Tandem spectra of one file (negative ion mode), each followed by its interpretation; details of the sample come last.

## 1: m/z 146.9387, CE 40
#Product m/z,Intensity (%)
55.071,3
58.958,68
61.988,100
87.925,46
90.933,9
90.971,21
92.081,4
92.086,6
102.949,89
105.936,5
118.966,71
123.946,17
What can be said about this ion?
Reads as inorganic or metal-containing ion. Estimated probability 0.80. Eluted at 9.1 min.

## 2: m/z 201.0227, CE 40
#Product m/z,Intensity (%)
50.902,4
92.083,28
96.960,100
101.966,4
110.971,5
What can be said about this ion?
Best ion formula, uncertain: C8H9O4S-. Estimated probability 0.65. The spectrum may be mixed. Eluted at 9.1 min.
Peak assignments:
96.960 = HO4S- (loss of C8H8)

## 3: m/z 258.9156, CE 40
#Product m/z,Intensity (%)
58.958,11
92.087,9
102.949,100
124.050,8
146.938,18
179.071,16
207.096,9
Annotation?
Reads as inorganic or metal-containing ion. Estimated probability 0.80. Eluted at 9.2 min.

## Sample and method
Organism: Canis lupus familiaris
Mass spectrometer: Thermo Q Exactive Orbitrap
Preparation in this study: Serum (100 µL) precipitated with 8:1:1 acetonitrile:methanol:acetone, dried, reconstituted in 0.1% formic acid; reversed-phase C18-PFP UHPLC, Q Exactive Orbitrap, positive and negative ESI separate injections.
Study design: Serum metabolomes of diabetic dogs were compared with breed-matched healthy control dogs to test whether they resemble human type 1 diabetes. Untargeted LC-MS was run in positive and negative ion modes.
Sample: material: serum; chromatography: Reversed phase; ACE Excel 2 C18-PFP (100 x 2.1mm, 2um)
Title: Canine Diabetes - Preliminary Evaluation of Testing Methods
